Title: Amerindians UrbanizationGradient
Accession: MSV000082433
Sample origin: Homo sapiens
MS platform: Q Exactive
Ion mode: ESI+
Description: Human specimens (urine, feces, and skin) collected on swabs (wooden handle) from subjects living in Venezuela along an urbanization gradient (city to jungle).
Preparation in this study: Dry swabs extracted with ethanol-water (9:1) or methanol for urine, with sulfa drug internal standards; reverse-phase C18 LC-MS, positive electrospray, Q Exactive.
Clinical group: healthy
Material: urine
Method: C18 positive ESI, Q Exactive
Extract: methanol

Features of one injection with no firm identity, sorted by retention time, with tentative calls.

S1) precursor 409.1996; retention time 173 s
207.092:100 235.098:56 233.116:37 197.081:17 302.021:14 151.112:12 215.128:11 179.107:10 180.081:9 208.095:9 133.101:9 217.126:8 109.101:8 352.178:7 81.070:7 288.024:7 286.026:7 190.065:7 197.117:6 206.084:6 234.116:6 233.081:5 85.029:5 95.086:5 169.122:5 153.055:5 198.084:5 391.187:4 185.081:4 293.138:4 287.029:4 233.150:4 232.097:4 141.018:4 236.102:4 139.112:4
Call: Small ions: 133.101 C10H13+, 109.101 C8H13+, 85.029 C4H5O2+, 81.070 C6H9+. No formula scored well. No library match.

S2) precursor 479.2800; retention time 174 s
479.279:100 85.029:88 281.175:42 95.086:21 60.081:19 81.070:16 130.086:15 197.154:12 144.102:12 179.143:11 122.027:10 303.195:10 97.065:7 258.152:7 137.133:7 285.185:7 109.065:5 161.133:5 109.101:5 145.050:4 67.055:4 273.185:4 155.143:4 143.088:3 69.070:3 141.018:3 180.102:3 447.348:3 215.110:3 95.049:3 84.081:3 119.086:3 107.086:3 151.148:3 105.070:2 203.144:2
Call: Small ions: 161.133 C12H17+, 137.133 C10H17+, 109.101 C8H13+, 109.065 C7H9O+, 95.086 C7H11+, 85.029 C4H5O2+, 81.070 C6H9+, 60.081 C3H10N+. Commonly read as 85.029 (the acylcarnitine marker), though other structures fit. No formula scored well. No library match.

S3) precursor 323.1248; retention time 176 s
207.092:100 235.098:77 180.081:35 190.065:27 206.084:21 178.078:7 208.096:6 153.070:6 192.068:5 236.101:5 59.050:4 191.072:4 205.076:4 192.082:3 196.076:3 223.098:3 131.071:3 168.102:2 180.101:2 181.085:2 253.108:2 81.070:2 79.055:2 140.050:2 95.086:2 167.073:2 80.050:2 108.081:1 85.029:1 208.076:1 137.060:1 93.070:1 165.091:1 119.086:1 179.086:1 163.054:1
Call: Formula candidates: C15H19N2O6+, score 0.32. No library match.

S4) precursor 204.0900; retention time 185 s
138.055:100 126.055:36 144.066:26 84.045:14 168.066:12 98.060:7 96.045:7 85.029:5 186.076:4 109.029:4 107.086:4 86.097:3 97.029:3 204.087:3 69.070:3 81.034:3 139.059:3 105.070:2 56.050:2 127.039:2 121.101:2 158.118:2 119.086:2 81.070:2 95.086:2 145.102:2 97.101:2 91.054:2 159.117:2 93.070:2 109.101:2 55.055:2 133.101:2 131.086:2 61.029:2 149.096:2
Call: Small ions: 138.055 C7H8NO2+, 98.060 C5H8NO+, 96.045 C5H6NO+, 84.045 C4H6NO+. No formula scored well. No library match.

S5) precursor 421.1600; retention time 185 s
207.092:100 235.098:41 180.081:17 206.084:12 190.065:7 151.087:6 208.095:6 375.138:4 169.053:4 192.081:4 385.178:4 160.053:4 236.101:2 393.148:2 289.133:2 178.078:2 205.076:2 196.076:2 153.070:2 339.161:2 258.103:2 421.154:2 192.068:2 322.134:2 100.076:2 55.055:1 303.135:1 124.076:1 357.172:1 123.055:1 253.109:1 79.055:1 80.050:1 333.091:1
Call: Small ions: 151.087 C8H11N2O+. Formula candidates: C14H26N6O7P+, score 0.10. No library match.

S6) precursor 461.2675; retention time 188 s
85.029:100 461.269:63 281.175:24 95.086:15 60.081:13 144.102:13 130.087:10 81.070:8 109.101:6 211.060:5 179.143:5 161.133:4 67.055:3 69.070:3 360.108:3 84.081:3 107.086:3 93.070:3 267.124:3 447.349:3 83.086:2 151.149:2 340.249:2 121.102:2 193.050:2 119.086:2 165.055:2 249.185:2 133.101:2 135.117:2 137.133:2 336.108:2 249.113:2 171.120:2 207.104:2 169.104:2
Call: Small ions: 144.102 C7H14NO2+, 130.087 C6H12NO2+, 109.101 C8H13+, 95.086 C7H11+, 85.029 C4H5O2+, 81.070 C6H9+, 60.081 C3H10N+. Commonly read as 85.029 (the acylcarnitine marker), though other structures fit. Formula candidates: C22H41N2O6S+, score 0.18. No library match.

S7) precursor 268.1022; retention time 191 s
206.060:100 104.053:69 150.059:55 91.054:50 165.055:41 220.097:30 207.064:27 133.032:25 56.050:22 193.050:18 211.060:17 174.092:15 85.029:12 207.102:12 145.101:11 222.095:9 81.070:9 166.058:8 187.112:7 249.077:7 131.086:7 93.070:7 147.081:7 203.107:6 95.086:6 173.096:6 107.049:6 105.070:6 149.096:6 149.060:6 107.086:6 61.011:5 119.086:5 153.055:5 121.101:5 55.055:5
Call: Small ions: 153.055 C8H9O3+, 145.101 C11H13+, 131.086 C10H11+, 121.101 C9H13+, 119.086 C9H11+, 107.086 C8H11+, 107.049 C7H7O+, 105.070 C8H9+, 95.086 C7H11+, 93.070 C7H9+, 91.054 C7H7+, 85.029 C4H5O2+, 81.070 C6H9+, 56.050 C3H6N+. Commonly read as 91.054 (benzyl or tropylium), though other structures fit. No formula scored well. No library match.

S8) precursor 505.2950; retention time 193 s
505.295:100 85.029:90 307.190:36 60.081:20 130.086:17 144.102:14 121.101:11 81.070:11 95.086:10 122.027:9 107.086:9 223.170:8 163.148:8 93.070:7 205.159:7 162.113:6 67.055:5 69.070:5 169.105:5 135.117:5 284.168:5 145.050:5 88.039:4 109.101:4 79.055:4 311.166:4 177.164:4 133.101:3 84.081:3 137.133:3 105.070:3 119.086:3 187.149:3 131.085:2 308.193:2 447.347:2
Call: Small ions: 163.148 C12H19+, 162.113 C7H16NO3+, 144.102 C7H14NO2+, 135.117 C10H15+, 130.086 C6H12NO2+, 121.101 C9H13+, 107.086 C8H11+, 95.086 C7H11+, 93.070 C7H9+, 85.029 C4H5O2+, 81.070 C6H9+, 69.070 C5H9+, 67.055 C5H7+, 60.081 C3H10N+. Commonly read as 85.029 (the acylcarnitine marker), though other structures fit. Formula candidates: C24H45N2O7S+, score 0.20. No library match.

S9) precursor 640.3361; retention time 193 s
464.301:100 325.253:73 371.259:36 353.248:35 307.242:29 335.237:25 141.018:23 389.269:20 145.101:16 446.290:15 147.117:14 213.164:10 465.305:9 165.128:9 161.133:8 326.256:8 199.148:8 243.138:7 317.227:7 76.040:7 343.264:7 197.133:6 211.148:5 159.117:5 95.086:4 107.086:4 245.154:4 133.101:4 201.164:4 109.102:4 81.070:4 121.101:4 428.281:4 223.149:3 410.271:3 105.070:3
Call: Likely formula C32H49NO12 ([M+H]+, ion C32H50NO12+). Likely class: Steroids and steroid derivatives. (p = 0.88).
Annotated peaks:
- 464.301 C26H42NO6+ (loss of C6H8O6)
- 446.290 C26H40NO5+ (loss of C6H10O7)
- 389.269 C24H37O4+
- 371.259 C24H35O3+
- 353.248 C24H33O2+
- 343.264 C23H35O2+
- 335.237 C24H31O+
- 325.253 C23H33O+
- 317.227 C24H29+
- 307.242 C23H31+
- 245.154 C16H21O2+
- 243.138 C16H19O2+
- 213.164 C16H21+
- 211.148 C16H19+
- 199.148 C15H19+
- 197.133 C15H17+
- 165.128 C11H17O+
- 161.133 C12H17+
- 159.117 C12H15+
- 147.117 C11H15+
- 145.101 C11H13+
- 141.018 C6H5O4+
- 107.086 C8H11+
- 95.086 C7H11+
- 76.040 C2H6NO2+

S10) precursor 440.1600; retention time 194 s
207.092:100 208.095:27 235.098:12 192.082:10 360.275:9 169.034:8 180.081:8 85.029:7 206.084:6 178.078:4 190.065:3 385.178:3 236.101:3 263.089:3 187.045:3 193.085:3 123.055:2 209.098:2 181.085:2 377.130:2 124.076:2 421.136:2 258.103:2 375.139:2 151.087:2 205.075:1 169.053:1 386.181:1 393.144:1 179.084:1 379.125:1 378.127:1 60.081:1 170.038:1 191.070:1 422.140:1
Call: Tentative composition C21H23ClN7O2+. (p = 0.51).
Annotated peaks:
- 235.098 C14H11N4+
- 207.092 C14H11N2+
- 192.082 C14H10N+
- 180.081 C13H10N+
- 85.029 C4H5O2+

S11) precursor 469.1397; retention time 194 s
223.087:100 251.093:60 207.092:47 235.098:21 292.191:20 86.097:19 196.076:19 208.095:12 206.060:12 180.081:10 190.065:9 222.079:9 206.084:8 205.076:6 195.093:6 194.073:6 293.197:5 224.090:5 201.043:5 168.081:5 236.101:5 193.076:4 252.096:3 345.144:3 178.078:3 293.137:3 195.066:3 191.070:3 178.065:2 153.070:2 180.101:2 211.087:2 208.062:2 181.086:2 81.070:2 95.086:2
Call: Small ions: 86.097 C5H12N+. Commonly read as 86.097 (leucine or isoleucine immonium), though other structures fit. Formula candidates: C19H25N4O8S+, score 0.23. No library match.

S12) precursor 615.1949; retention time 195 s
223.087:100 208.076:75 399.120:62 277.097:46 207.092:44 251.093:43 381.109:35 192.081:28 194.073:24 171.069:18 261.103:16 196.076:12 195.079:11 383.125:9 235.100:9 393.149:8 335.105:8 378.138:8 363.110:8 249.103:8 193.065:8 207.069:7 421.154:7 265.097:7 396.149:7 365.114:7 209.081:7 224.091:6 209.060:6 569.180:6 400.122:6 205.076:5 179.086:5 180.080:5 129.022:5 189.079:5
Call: Likely formula C28H31ClN6O8 ([M+H]+, ion C28H32ClN6O8+). A better scan would help confirm this. (p = 0.77).
Annotated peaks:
- 396.149 C22H23ClN3O2+
- 261.103 C17H13N2O+
- 249.103 C16H13N2O+
- 235.100 C13H16ClN2+
- 223.087 C14H11N2O+
- 208.076 C14H10NO+
- 207.092 C14H11N2+
- 207.069 C11H12ClN2+
- 205.076 C14H9N2+
- 196.076 C13H10NO+
- 194.073 C11H13ClN+
- 193.065 C14H9O+
- 192.081 C14H10N+
- 189.079 C8H14ClN2O+
- 180.080 C13H10N+
- 179.086 C14H11+
- 171.069 C8H12ClN2+
- 129.022 C5H6ClN2+

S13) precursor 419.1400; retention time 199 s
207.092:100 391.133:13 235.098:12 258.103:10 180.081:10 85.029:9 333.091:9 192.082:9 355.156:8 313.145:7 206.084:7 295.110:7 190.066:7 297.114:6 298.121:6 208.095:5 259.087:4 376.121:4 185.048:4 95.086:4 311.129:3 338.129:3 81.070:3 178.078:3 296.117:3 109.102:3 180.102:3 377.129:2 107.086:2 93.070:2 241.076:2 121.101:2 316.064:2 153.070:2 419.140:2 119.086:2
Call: Tentative composition C22H20ClN6O+. Likely class: Azoles. (p = 0.88).
Annotated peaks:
- 419.140 C22H20ClN6O+ (precursor)
- 355.156 C22H19N4O+ (loss of HClN2)
- 333.091 C19H14ClN4+ (loss of C3H6N2O)
- 313.145 C20H17N4+ (loss of C2H3ClN2O)
- 259.087 C17H11N2O+ (loss of C5H9ClN4)
- 258.103 C17H12N3+ (loss of C5H8ClN3O)
- 235.098 C14H11N4+ (loss of C8H9ClN2O)
- 207.092 C14H11N2+
- 192.082 C14H10N+
- 190.066 C14H8N+
- 180.081 C13H10N+
Chance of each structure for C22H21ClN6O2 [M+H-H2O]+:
- Losartan carboxylic acid, CCCCc1nc(Cl)c(C(=O)O)n1Cc1ccc(-c2ccccc2-c2nn[nH]n2)cc1 0.30
- other 0.70

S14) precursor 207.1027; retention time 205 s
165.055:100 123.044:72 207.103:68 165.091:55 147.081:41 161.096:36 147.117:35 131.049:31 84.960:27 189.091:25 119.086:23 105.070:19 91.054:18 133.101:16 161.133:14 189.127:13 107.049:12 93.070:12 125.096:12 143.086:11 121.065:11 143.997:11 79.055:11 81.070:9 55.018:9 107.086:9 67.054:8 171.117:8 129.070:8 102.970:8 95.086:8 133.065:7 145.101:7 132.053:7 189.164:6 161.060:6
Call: Likely formula C12H14O3 ([M+H]+, ion C12H15O3+). (p = 0.88).
Annotated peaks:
- 207.103 C12H15O3+ (precursor)
- 189.091 C12H13O2+ (loss of H2O)
- 165.091 C10H13O2+ (loss of C2H2O)
- 165.055 C9H9O3+ (loss of C3H6)
- 161.096 C11H13O+ (loss of CH2O2)
- 161.060 C10H9O2+ (loss of C2H6O)
- 147.081 C10H11O+ (loss of C2H4O2)
- 145.101 C11H13+ (loss of CH2O3)
- 143.086 C11H11+ (loss of CH2O2 + H2O)
- 133.101 C10H13+ (loss of C2H2O3)
- 133.065 C9H9O+ (loss of C3H6O2)
- 131.049 C9H7O+ (loss of C3H8O2)
- 129.070 C10H9+ (loss of C2H6O3)
- 125.096 C8H13O+ (loss of C4H2O2)
- 123.044 C7H7O2+ (loss of C5H8O)
- 121.065 C8H9O+ (loss of C4H6O2)
- 119.086 C9H11+ (loss of C3H4O3)
- 107.086 C8H11+ (loss of C4H4O3)
- 107.049 C7H7O+ (loss of C5H8O2)
- 105.070 C8H9+ (loss of C4H6O3)
- 95.086 C7H11+ (loss of C5H4O3)
- 93.070 C7H9+ (loss of C5H6O3)
- 91.054 C7H7+ (loss of C5H8O3)
- 81.070 C6H9+ (loss of C6H6O3)
- 79.055 C6H7+ (loss of C6H8O3)
- 67.054 C5H7+ (loss of C7H8O3)
- 55.018 C3H3O+ (loss of C9H12O2)

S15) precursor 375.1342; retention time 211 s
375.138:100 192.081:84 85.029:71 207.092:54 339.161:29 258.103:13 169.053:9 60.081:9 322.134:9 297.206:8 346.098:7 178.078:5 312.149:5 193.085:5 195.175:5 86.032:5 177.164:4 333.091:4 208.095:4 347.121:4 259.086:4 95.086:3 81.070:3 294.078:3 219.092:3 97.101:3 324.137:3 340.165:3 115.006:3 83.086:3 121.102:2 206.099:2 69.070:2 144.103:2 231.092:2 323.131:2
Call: Small ions: 85.029 C4H5O2+, 60.081 C3H10N+. Commonly read as 85.029 (the acylcarnitine marker), though other structures fit. No formula scored well. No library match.

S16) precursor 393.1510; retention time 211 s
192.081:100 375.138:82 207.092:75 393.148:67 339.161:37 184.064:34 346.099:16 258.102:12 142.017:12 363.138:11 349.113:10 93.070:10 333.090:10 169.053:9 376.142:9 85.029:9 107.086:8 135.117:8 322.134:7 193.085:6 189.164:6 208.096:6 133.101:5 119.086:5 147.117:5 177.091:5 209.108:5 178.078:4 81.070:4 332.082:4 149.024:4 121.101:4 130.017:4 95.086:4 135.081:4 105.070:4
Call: Formula candidates: C20H23FKN4O+, score 0.79; C19H23ClFN4O2+, score 0.21. Top candidate: [M+K]+ of C20H23FN4O. If C20H23FKN4O+: fragments: 375.138 C20H21FKN4+, 363.138 C19H21FKN4+, 349.113 C19H19FKN2O+, 339.161 C19H20FN4O+, 333.090 C17H15FKN4+, 322.134 C17H21KN3O+, 258.102 C17H12N3+, 192.081 C14H10N+, 178.078 C9H9FN3+, 169.053 C6H6FN4O+, 135.117 C10H15+, 133.101 C10H13+, 107.086 C8H11+, 93.070 C7H9+, 81.070 C6H9+. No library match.
